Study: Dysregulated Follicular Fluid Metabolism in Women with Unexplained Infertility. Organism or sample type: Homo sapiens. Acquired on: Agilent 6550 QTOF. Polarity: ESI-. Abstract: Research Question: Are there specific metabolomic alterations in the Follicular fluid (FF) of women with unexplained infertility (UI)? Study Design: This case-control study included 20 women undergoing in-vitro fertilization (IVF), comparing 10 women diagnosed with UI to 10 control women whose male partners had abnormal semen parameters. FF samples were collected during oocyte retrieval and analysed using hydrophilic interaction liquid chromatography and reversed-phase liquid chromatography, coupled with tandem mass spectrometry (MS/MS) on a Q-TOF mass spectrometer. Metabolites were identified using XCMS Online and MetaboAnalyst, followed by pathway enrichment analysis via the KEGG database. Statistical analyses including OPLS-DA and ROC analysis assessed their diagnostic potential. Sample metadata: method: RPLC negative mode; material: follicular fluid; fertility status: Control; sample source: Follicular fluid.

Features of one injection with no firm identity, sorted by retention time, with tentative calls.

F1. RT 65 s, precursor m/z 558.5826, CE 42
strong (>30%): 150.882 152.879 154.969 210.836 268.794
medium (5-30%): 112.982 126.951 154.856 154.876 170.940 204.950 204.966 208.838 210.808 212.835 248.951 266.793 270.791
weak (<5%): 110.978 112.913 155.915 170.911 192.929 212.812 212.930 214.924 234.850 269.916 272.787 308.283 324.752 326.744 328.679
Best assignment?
Reads as inorganic or metal-containing ion.

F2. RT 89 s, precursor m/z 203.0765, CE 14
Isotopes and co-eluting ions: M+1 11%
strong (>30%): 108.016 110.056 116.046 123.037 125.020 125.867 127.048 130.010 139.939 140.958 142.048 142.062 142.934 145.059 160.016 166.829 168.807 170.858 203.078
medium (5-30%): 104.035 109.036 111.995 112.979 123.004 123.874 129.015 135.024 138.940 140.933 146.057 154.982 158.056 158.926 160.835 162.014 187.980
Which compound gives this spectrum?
Mass differences fit CH3NO to 158.056. No formula scored well. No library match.

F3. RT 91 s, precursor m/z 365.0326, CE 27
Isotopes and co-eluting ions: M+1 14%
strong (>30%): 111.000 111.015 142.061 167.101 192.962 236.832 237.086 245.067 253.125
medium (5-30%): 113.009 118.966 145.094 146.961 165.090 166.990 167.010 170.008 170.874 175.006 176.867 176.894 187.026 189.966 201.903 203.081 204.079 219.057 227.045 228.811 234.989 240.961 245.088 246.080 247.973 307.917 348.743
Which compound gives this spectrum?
No formula scored well. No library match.

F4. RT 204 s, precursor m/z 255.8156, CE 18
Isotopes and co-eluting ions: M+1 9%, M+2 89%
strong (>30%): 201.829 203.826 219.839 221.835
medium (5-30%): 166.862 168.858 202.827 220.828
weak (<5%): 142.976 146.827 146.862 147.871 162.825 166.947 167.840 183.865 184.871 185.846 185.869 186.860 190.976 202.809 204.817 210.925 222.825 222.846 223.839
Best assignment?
Reads as inorganic or metal-containing ion.

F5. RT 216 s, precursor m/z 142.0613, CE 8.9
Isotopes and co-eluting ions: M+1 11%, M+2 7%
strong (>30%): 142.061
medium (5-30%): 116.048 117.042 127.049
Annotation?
Tentative composition C5H8N3O2-.

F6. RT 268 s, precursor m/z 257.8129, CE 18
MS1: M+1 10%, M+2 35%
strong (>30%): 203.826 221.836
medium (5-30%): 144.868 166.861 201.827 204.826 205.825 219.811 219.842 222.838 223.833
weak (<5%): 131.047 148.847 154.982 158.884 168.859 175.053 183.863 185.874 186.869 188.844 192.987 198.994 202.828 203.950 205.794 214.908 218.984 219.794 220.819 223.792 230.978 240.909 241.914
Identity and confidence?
Reads as inorganic or metal-containing ion.

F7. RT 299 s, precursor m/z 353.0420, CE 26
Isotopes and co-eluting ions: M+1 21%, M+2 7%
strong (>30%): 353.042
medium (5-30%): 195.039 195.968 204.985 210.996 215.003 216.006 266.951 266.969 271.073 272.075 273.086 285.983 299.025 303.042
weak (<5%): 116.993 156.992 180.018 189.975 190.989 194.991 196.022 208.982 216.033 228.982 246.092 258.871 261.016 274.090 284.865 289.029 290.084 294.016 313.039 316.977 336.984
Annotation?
Mass differences fit SO3 to 273.086, C6H10O5 to 190.989. No formula scored well. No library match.

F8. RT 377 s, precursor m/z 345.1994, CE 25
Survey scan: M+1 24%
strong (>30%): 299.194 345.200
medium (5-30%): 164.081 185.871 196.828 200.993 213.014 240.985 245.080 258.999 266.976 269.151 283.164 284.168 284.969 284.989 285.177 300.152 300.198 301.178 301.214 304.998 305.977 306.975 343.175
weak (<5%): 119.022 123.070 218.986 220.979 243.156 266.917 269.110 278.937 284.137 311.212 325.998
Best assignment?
Mass differences fit CH2O2 to 299.194, C2H4O2 to 285.177. No formula scored well. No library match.

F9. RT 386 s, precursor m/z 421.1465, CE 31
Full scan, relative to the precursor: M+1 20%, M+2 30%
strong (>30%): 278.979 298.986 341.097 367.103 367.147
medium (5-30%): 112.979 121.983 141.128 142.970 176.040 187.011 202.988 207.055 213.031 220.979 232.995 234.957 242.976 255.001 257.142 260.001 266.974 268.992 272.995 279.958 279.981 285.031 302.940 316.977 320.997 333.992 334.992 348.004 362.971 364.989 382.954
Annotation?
No formula scored well. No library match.

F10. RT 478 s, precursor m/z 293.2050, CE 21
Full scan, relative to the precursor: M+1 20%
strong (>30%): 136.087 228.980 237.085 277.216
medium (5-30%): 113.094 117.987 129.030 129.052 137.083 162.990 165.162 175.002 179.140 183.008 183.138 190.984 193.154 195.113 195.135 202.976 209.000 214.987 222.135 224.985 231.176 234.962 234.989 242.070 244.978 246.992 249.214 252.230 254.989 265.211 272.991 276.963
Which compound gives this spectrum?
Mass differences fit CO to 265.211, CO2 to 249.214. No formula scored well. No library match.

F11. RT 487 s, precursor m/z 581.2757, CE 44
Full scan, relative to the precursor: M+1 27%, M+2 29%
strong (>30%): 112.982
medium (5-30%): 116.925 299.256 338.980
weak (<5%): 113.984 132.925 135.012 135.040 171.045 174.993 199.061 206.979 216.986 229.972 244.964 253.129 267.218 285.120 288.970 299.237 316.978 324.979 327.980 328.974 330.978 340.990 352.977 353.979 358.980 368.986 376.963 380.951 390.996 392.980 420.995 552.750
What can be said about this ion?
Formula candidates: C24H46N4O8PS-, score 0.24. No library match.

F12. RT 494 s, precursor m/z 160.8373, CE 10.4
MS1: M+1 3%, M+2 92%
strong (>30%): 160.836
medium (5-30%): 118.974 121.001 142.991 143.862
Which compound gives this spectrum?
Reads as inorganic or metal-containing ion. This scan alone may not settle the call.

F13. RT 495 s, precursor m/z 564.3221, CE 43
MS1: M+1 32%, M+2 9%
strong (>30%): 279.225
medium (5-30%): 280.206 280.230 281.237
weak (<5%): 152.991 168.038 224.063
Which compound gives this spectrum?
Tentative composition C27H51NO9P-.

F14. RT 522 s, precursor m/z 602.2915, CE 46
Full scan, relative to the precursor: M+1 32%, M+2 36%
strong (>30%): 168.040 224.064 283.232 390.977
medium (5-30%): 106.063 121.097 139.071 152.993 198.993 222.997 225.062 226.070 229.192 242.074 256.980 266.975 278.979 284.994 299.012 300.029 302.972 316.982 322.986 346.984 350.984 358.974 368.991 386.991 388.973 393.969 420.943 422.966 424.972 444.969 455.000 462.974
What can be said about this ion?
No formula scored well. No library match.

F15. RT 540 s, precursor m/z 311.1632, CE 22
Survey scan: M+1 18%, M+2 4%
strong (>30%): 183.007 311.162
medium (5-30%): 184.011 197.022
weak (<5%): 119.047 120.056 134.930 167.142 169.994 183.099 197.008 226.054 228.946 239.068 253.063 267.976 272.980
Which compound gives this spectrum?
Tentative composition C20H23O3-. This scan alone may not settle the call.

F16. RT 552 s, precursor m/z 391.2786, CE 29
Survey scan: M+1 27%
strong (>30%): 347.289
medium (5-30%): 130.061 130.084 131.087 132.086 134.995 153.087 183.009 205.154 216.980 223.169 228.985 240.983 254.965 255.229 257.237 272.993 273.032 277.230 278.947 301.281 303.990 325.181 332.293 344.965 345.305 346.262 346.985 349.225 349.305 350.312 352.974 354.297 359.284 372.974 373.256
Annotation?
Mass differences fit CO2 to 347.289. Formula candidates: C19H39N2O6-, score 0.14. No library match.
